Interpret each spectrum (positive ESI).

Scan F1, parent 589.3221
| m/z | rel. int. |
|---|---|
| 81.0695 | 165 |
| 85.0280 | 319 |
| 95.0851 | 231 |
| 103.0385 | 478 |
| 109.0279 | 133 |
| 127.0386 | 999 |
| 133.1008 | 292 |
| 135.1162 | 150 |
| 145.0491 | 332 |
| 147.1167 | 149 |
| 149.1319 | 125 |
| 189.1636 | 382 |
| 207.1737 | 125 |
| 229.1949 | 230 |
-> C29H49O12+; most likely C29H48O12 as [M+H]+. No structure assigned. RT = 10.4 min.
Fragment ions: 229.1949 C17H25+ | 207.1737 C14H23O+ | 189.1636 C14H21+ | 149.1319 C11H17+ | 147.1167 C11H15+ | 145.0491 C6H9O4+ | 135.1162 C10H15+ | 133.1008 C10H13+ | 127.0386 C6H7O3+ | 109.0279 C6H5O2+ | 103.0385 C4H7O3+ | 95.0851 C7H11+ | 85.0280 C4H5O2+ | 81.0695 C6H9+

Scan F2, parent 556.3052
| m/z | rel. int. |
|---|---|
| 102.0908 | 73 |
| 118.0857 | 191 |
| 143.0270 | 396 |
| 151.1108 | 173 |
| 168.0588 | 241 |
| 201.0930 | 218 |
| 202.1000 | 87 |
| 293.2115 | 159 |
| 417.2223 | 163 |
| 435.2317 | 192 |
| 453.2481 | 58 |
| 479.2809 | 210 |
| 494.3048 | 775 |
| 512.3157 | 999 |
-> Fragments with one fitting formula: 151.1108 C10H15O+, 118.0857 C5H12NO2+, 102.0908 C5H12NO+. No formula scored well. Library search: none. RT = 10.5 min

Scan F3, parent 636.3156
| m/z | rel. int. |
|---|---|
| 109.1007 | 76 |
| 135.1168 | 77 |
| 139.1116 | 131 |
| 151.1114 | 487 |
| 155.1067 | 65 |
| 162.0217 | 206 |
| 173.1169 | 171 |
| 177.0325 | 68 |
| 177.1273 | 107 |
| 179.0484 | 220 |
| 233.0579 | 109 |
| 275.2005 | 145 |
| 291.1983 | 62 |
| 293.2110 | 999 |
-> C28H50N3O11S+; most likely C28H49N3O11S as [M+H]+. No structure assigned. RT = 10.4 min.
Fragment ions: 293.2110 C18H29O3+ | 291.1983 C15H31O3S+ | 275.2005 C18H27O2+ | 177.1273 C12H17O+ | 173.1169 C9H17O3+ | 162.0217 C5H8NO3S+ | 155.1067 C9H15O2+ | 151.1114 C10H15O+ | 139.1116 C9H15O+ | 135.1168 C10H15+ | 109.1007 C8H13+

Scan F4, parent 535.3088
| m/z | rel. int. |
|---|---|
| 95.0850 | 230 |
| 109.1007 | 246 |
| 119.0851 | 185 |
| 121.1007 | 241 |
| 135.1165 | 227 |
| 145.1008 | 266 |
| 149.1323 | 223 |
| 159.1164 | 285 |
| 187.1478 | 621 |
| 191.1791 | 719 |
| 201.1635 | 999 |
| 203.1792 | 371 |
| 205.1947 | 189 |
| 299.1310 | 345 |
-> Formula candidates: C30H47O6S+ (score 0.84, explains 100%). The first would be C30H46O6S as [M+H]+. If C30H47O6S+: fragment formulas: 299.1310 C15H23O4S+, 205.1947 C15H25+, 203.1792 C15H23+, 201.1635 C15H21+, 191.1791 C14H23+, 187.1478 C14H19+, 159.1164 C12H15+, 149.1323 C11H17+, 145.1008 C11H13+, 135.1165 C10H15+, 121.1007 C9H13+, 119.0851 C9H11+, 109.1007 C8H13+, 95.0850 C7H11+. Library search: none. RT = 10.7 min

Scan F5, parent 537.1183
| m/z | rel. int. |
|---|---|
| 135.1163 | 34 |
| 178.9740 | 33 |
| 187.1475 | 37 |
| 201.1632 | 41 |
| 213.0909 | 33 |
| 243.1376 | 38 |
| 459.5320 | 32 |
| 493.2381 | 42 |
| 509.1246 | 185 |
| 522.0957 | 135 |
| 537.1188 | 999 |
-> Ion formula probably C31H21O9+. A better scan would help confirm this. RT = 10.7 min

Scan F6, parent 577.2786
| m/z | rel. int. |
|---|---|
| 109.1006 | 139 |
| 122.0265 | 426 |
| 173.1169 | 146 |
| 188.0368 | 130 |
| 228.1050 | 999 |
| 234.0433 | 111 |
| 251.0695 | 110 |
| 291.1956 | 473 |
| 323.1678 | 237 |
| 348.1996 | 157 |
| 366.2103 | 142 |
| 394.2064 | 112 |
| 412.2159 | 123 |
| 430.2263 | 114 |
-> Fragments with one fitting formula: 173.1169 C9H17O3+, 109.1006 C8H13+. No formula scored well. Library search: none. RT = 10.7 min

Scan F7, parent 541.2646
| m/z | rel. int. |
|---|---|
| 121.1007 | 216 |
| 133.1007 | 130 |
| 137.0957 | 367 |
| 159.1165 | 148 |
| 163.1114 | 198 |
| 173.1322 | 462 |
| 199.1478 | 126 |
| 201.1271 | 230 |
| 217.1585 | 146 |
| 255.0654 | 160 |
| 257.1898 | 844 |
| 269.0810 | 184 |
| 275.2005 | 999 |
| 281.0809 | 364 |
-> C27H41O11+; most likely C27H40O11 as [M+H]+. No structure assigned. RT = 10.7 min.
Fragment ions: 281.0809 C17H13O4+ | 275.2005 C18H27O2+ | 257.1898 C18H25O+ | 217.1585 C15H21O+ | 201.1271 C14H17O+ | 199.1478 C15H19+ | 173.1322 C13H17+ | 163.1114 C11H15O+ | 159.1165 C12H15+ | 137.0957 C9H13O+ | 133.1007 C10H13+ | 121.1007 C9H13+

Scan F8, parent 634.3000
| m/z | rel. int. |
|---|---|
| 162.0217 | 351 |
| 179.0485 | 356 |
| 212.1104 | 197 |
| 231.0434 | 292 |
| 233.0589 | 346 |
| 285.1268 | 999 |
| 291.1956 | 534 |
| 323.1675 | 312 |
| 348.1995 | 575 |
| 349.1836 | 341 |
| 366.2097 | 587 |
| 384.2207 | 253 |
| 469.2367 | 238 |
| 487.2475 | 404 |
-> C28H48N3O11S+; most likely C28H47N3O11S as [M+H]+. No structure assigned. RT = 10.6 min.
Structure candidates for C28H47N3O11S [M+H]+, most likely first: 0.15 CCCCCC(O)C=CC1C(SCC(NC(=O)CCC(N)C(=O)O)C(=O)NCC(=O)O)CC(O)C1CC(O)CCC(=O)O (in silico) | 0.85 other
Fragment ions: 487.2475 C26H37N3O4S+• | 469.2367 C19H37N2O11+ | 384.2207 C16H34NO9+ | 349.1836 C16H29O8+ | 348.1995 C16H30NO7+ | 285.1268 C21H17O+ | 212.1104 C11H18NOS+ | 162.0217 C5H8NO3S+

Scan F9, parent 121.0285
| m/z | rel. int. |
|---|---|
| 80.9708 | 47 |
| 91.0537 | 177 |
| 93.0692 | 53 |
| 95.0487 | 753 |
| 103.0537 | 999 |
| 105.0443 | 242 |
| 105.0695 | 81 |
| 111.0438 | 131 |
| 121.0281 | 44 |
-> Ion formula probably C7H5O2+. May be an in-source fragment. Some main peaks are unassigned, so the spectrum may be mixed. RT = 10.4 min

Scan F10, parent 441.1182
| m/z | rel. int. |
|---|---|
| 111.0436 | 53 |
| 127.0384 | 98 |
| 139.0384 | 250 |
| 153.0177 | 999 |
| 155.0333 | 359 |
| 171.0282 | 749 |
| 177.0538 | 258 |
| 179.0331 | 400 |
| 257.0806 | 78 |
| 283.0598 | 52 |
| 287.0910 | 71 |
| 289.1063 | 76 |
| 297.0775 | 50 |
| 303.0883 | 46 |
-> C23H21O9+; most likely C23H20O9 as [M+H]+. No structure assigned. RT = 10.5 min.
Fragment ions: 289.1063 C16H17O5+ | 287.0910 C16H15O5+ | 283.0598 C16H11O5+ | 257.0806 C15H13O4+ | 179.0331 C9H7O4+ | 177.0538 C10H9O3+ | 171.0282 C7H7O5+ | 155.0333 C7H7O4+ | 153.0177 C7H5O4+ | 139.0384 C7H7O3+ | 127.0384 C6H7O3+ | 111.0436 C6H7O2+

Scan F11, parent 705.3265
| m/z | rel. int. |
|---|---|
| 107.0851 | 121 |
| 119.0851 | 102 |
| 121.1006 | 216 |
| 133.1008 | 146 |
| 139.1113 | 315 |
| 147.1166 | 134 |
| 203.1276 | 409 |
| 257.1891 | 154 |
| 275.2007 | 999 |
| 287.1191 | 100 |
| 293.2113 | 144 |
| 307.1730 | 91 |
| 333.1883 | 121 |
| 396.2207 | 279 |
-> Fragments with one fitting formula: 147.1166 C11H15+, 139.1113 C9H15O+, 133.1008 C10H13+, 121.1006 C9H13+, 119.0851 C9H11+, 107.0851 C8H11+. No formula scored well. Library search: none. RT = 10.7 min

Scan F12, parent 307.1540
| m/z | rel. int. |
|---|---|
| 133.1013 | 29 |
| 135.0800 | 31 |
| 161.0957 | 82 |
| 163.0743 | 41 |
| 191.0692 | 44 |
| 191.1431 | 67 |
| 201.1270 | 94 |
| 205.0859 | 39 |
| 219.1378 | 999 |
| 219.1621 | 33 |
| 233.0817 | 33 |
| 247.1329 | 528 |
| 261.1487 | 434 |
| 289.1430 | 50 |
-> C17H23O5+; most likely C17H22O5 as [M+H]+. No structure assigned. RT = 10.7 min.
Fragment ions: 289.1430 C17H21O4+ (loss of H2O) | 247.1329 C15H19O3+ (loss of C2H4O2) | 219.1378 C14H19O2+ (loss of C3H4O3) | 201.1270 C14H17O+ | 191.1431 C13H19O+ | 191.0692 C11H11O3+ | 163.0743 C10H11O2+ | 161.0957 C11H13O+

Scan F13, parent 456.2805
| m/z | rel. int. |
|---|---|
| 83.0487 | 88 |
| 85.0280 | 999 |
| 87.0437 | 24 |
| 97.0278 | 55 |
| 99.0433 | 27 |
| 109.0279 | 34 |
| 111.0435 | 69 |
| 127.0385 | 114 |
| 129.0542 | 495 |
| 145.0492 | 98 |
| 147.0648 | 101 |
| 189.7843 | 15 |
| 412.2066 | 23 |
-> [M+NH4]+ of C20H38O10; a weak lead is CCCCCCCCOC1OC(COC2OC(C)C(O)C(O)C2O)C(O)C(O)C1O or something close to it. Class: Fatty Acyls. RT = 10.3 min.
Structure candidates for C20H38O10 [M+NH4]+, most likely first: 0.17 CCCCCCCCOC1OC(COC2OC(C)C(O)C(O)C2O)C(O)C(O)C1O | 0.05 CCCCCCCCOC1OC(CO)C(O)C(O)C1OC1OC(C)C(O)C(O)C1O | 0.05 CCCCCCCCOC1OC(CO)C(OC2OC(C)C(O)C(O)C2O)C(O)C1O | 0.04 CCCCCCCCOC1OC(CO)C(O)C(OC2OC(C)C(O)C(O)C2O)C1O | 0.69 other
Fragment ions: 147.0648 C6H11O4+ | 145.0492 C6H9O4+ | 129.0542 C6H9O3+ | 127.0385 C6H7O3+ | 111.0435 C6H7O2+ | 97.0278 C5H5O2+ | 85.0280 C4H5O2+ | 83.0487 C5H7O+

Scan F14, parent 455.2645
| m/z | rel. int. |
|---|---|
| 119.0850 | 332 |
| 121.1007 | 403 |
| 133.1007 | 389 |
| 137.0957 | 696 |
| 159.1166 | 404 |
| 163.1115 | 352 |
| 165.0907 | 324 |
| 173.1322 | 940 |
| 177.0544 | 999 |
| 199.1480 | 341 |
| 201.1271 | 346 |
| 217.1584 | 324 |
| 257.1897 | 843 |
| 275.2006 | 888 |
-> Ion formula probably C24H39O8+. RT = 10.4 min.
Fragment ions: 275.2006 C18H27O2+ | 257.1897 C18H25O+ | 217.1584 C15H21O+ | 201.1271 C14H17O+ | 199.1480 C15H19+ | 177.0544 C10H9O3+ | 173.1322 C13H17+ | 165.0907 C10H13O2+ | 163.1115 C11H15O+ | 159.1166 C12H15+ | 137.0957 C9H13O+ | 133.1007 C10H13+ | 121.1007 C9H13+ | 119.0850 C9H11+

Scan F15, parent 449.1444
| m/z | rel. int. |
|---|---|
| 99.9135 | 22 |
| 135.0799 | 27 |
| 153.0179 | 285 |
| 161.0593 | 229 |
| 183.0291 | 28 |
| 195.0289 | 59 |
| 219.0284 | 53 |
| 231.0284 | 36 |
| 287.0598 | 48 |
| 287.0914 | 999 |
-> Likely Isosakuranin, COc1ccc(C2CC(=O)c3c(O)cc(OC4OC(CO)C(O)C(O)C4O)cc3O2)cc1 or a close isomer (C22H24O10, [M+H]+). Class: Flavonoids. RT = 10.7 min.
Structure candidates for C22H24O10 [M+H]+, most likely first: 0.10 Isosakuranin, COc1ccc(C2CC(=O)c3c(O)cc(OC4OC(CO)C(O)C(O)C4O)cc3O2)cc1 | 0.90 other
Fragment ions: 287.0914 C16H15O5+ | 219.0284 C11H7O5+ | 195.0289 C9H7O5+ | 161.0593 C10H9O2+ | 153.0179 C7H5O4+

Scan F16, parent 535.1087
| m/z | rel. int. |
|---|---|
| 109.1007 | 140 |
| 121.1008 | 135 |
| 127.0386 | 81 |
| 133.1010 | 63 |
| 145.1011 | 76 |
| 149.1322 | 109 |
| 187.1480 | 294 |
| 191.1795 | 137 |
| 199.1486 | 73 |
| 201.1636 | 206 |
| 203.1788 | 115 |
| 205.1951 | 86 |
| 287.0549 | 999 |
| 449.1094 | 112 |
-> Ion formula probably C24H23O14+. RT = 10.4 min.
Fragment ions: 287.0549 C15H11O6+ | 145.1011 C11H13+ | 133.1010 C10H13+ | 127.0386 C6H7O3+ | 121.1008 C9H13+ | 109.1007 C8H13+

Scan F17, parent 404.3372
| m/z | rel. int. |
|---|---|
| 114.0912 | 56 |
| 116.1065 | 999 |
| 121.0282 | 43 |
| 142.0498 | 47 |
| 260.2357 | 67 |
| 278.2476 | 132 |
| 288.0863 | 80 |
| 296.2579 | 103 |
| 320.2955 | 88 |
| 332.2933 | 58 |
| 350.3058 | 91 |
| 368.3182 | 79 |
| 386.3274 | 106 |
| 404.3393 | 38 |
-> Formula candidates: C22H46NO5+ (score 0.90, explains 40%). The first would be C22H45NO5 as [M+H]+. If C22H46NO5+: fragments: 332.2933 C22H38NO+, 142.0498 C6H8NO3+, 121.0282 C7H5O2+, 116.1065 C6H14NO+, 114.0912 C6H12NO+. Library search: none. RT = 10.4 min

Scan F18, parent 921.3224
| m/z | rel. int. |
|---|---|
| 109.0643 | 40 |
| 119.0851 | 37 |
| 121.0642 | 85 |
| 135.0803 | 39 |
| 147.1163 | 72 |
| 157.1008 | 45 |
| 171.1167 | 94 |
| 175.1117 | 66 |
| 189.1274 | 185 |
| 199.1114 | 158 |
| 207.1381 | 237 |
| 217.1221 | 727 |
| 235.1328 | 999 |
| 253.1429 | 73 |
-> Ion formula probably C40H57O24+. This ion alone may not settle the call. RT = 10.6 min.
Fragment ions: 253.1429 C14H21O4+ | 235.1328 C14H19O3+ | 217.1221 C14H17O2+ | 207.1381 C13H19O2+ | 199.1114 C14H15O+ | 189.1274 C13H17O+ | 175.1117 C12H15O+ | 171.1167 C13H15+ | 157.1008 C12H13+ | 147.1163 C11H15+ | 121.0642 C8H9O+

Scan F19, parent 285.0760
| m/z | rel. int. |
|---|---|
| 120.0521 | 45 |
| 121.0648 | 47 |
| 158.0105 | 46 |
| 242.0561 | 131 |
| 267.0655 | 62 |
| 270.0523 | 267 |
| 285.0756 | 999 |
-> [M+H]+ of C16H12O5; a weak lead is Acacetin, COc1ccc(-c2cc(=O)c3c(O)cc(O)cc3o2)cc1 or something close to it. RT = 10.5 min.
Structure candidates for C16H12O5 [M+H]+, most likely first: 0.20 Acacetin, COc1ccc(-c2cc(=O)c3c(O)cc(O)cc3o2)cc1 | 0.08 Genkwanin, COc1cc(O)c2c(=O)cc(-c3ccc(O)cc3)oc2c1 | 0.72 other
Fragment ions: 285.0756 C16H13O5+ (precursor) | 270.0523 C15H10O5+• | 242.0561 C14H10O4+• | 121.0648 C8H9O+

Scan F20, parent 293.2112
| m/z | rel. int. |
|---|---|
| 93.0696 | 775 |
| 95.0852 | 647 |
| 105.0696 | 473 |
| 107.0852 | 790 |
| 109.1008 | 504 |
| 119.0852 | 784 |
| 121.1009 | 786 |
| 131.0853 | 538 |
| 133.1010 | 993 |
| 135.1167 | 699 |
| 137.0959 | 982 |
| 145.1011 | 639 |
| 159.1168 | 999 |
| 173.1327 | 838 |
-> C18H29O3+; most likely C18H28O3 as [M+H]+. No structure assigned. RT = 10.5 min.
Fragment ions: 173.1327 C13H17+ | 159.1168 C12H15+ | 145.1011 C11H13+ | 137.0959 C9H13O+ | 135.1167 C10H15+ | 133.1010 C10H13+ | 131.0853 C10H11+ | 121.1009 C9H13+ | 119.0852 C9H11+ | 109.1008 C8H13+ | 107.0852 C8H11+ | 105.0696 C8H9+ | 95.0852 C7H11+ | 93.0696 C7H9+

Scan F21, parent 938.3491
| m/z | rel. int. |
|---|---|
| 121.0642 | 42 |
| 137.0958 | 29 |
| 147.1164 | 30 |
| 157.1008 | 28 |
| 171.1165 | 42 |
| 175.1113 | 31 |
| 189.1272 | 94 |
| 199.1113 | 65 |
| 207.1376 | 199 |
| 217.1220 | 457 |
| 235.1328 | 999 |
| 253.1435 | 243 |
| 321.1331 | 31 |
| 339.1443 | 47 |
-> Ion formula probably C40H60NO24+. This ion alone may not settle the call. RT = 10.5 min.
Fragment ions: 253.1435 C14H21O4+ | 235.1328 C14H19O3+ | 217.1220 C14H17O2+ | 207.1376 C13H19O2+ | 199.1113 C14H15O+ | 189.1272 C13H17O+ | 171.1165 C13H15+ | 121.0642 C8H9O+

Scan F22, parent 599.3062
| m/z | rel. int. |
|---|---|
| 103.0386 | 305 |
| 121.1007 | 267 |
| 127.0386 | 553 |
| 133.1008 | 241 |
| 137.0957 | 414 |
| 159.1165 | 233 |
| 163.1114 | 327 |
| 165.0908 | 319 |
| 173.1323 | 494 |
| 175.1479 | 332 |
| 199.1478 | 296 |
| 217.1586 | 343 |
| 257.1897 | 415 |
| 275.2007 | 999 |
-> Ion formula C30H47O12+; adduct and structure open. RT = 10.8 min.
Fragment ions: 257.1897 C18H25O+ | 217.1586 C15H21O+ | 199.1478 C15H19+ | 175.1479 C13H19+ | 173.1323 C13H17+ | 165.0908 C10H13O2+ | 163.1114 C11H15O+ | 159.1165 C12H15+ | 137.0957 C9H13O+ | 133.1008 C10H13+ | 127.0386 C6H7O3+ | 121.1007 C9H13+ | 103.0386 C4H7O3+

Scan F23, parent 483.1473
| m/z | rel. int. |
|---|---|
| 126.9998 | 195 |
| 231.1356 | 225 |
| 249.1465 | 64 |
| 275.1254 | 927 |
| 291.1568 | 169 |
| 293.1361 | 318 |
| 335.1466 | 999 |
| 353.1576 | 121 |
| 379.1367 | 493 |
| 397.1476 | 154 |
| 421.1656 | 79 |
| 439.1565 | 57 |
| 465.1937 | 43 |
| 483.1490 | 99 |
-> C20H28NaO12+; most likely C20H28O12 as [M+Na]+. No structure assigned. RT = 10.5 min.
Fragment ions: 483.1490 C20H28NaO12+ (precursor) | 439.1565 C19H28NaO10+ (loss of CO2) | 397.1476 C19H25O9+ (loss of CH3NaO3) | 379.1367 C19H23O8+ | 353.1576 C18H25O7+ | 275.1254 C14H20NaO4+ | 231.1356 C13H20NaO2+ | 126.9998 C3H4NaO4+

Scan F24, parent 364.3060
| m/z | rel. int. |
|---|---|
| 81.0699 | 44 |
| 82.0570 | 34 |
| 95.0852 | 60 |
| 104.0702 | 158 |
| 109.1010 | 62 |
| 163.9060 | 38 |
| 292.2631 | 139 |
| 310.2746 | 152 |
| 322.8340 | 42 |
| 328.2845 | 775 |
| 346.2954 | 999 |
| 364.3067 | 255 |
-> C19H42NO5+; most likely C19H41NO5 as [M+H]+. No structure assigned. RT = 10.4 min

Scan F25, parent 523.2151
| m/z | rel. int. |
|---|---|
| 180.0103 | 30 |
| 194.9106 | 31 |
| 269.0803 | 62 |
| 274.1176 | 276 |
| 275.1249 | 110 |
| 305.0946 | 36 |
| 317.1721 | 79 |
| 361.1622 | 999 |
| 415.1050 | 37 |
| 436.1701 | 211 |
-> Ion formula probably C24H36NaO11+. RT = 10.4 min

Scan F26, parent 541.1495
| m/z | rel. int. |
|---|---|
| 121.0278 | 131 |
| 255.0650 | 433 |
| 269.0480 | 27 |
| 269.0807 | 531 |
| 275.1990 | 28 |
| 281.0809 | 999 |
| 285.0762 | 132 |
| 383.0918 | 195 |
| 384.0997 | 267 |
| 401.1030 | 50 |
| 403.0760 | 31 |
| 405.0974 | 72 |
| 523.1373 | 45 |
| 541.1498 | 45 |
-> Ion formula probably C31H25O9+. A better scan would help confirm this. RT = 10.8 min

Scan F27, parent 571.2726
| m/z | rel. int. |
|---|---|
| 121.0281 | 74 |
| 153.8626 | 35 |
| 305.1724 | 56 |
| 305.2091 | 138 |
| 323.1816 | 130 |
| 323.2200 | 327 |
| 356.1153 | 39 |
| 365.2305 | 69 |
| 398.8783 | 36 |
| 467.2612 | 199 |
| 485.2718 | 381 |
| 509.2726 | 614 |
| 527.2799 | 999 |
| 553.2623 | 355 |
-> Ion formula probably C26H44NaO12+. RT = 10.5 min.
Fragment ions: 527.2799 C25H44NaO10+ (loss of CO2) | 365.2305 C21H33O5+ | 323.2200 C19H31O4+ | 323.1816 C16H28NaO5+ | 305.2091 C19H29O3+ | 121.0281 C7H5O2+

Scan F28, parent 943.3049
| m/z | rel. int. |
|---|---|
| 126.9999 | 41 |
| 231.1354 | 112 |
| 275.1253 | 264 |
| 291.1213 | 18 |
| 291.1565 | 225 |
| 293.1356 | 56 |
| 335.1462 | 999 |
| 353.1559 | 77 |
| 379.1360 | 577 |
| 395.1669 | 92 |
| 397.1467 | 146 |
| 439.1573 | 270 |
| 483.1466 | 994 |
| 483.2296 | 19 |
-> Ion formula probably C40H56NaO24+. RT = 10.5 min.
Fragment ions: 483.1466 C20H28NaO12+ | 397.1467 C17H26NaO9+ | 395.1669 C18H28NaO8+ | 379.1360 C17H24NaO8+ | 353.1559 C16H26NaO7+ | 335.1462 C16H24NaO6+ | 293.1356 C14H22NaO5+ | 291.1565 C15H24NaO4+ | 275.1253 C14H20NaO4+ | 231.1354 C13H20NaO2+ | 126.9999 C3H4NaO4+

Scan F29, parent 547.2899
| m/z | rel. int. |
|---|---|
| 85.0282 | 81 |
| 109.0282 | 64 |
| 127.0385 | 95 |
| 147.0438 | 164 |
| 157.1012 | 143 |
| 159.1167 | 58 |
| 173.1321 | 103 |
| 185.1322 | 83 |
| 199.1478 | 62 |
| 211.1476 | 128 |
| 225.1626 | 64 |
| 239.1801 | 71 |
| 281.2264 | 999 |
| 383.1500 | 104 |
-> Ion formula probably C30H43O9+. Class: Steroids and steroid derivatives. RT = 10.6 min.
Fragment ions: 281.2264 C21H29+ | 225.1626 C17H21+ | 211.1476 C16H19+ | 199.1478 C15H19+ | 185.1322 C14H17+ | 173.1321 C13H17+ | 159.1167 C12H15+ | 157.1012 C12H13+ | 147.0438 C9H7O2+ | 127.0385 C6H7O3+ | 109.0282 C6H5O2+ | 85.0282 C4H5O2+

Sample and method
Species: Sorghum bicolor
Acquired on: Orbitrap Fusion
Method: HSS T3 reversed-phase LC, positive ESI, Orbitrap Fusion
Strain: accession PI56
Material: root
Dataset: Sorghum Root Metabolomics
Keywords: Sorghum, root, plant
